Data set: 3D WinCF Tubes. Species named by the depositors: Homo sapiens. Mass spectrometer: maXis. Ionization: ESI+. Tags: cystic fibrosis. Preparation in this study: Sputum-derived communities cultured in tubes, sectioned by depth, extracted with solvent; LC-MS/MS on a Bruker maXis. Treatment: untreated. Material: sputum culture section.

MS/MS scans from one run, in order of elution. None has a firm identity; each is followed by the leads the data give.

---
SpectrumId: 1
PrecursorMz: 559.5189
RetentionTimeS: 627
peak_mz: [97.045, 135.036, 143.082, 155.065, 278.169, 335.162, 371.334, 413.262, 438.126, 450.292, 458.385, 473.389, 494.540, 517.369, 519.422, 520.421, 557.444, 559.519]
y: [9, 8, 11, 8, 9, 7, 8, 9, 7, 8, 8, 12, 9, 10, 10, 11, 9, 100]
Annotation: Tentative composition C34H68N2NaO2+. This ion alone may not settle the call.

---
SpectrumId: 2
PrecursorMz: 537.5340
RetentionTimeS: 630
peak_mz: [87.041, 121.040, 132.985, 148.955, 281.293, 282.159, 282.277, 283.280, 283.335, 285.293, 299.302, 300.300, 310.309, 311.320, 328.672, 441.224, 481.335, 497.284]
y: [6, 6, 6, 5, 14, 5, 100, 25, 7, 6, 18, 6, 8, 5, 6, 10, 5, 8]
assignment: [null, null, null, null, "C18H37N2+", null, "C18H36NO+", null, "C20H43+", null, "C18H39N2O+", null, "C20H40NO+", null, null, null, null, null]
Annotation: Tentative composition C34H69N2O2+.
Chance of each structure for C34H68N2O2 [M+H]+: N-[2-(hexadecanoylamino)ethyl]hexadecanamide, CCCCCCCCCCCCCCCC(=O)NCCNC(=O)CCCCCCCCCCCCCCC, p=0.29 | something else, p=0.71

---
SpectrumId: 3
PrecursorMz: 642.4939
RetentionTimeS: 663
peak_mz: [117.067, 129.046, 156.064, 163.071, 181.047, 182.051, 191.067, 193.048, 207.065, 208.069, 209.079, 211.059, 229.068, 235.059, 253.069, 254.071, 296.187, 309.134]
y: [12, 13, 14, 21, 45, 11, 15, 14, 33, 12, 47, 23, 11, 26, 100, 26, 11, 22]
assignment: [null, null, "C7H10NO3+", null, null, null, null, "C10H9O4+", "C11H11O4+", null, "C11H13O4+", "C10H11O5+", "C10H13O6+", "C12H11O5+", "C12H13O6+", null, "C16H26NO4+", "C16H21O6+"]
Annotation: Tentative composition C36H68NO8+. This scan alone may not settle the call.

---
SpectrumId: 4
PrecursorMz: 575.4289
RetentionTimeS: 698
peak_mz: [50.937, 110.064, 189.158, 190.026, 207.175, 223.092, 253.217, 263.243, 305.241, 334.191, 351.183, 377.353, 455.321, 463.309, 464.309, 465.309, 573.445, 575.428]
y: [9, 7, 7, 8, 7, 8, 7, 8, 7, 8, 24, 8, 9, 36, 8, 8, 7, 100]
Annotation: Tentative composition C33H60NaO6+. This scan alone may not settle the call.

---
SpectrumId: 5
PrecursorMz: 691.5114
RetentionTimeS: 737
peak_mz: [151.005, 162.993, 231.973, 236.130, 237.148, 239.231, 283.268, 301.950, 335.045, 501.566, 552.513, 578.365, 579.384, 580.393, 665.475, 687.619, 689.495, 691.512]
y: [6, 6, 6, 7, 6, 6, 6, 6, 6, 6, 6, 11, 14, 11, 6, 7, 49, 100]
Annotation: Tentative composition C39H72NaO8+. This ion alone may not settle the call.

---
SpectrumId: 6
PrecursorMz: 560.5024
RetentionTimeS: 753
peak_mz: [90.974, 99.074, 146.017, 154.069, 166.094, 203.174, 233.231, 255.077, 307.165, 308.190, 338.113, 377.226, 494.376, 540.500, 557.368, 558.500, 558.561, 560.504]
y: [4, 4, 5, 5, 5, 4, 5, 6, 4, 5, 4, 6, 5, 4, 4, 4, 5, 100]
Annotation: The ion is C34H67NNaO3+. This ion alone may not settle the call.

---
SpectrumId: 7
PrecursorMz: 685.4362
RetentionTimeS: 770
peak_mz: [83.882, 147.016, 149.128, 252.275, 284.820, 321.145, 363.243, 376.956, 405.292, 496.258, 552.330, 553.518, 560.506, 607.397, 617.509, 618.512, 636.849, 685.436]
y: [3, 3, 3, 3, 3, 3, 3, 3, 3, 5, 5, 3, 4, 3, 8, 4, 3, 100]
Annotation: The ion is C42H63NaO4P+. This ion alone may not settle the call.
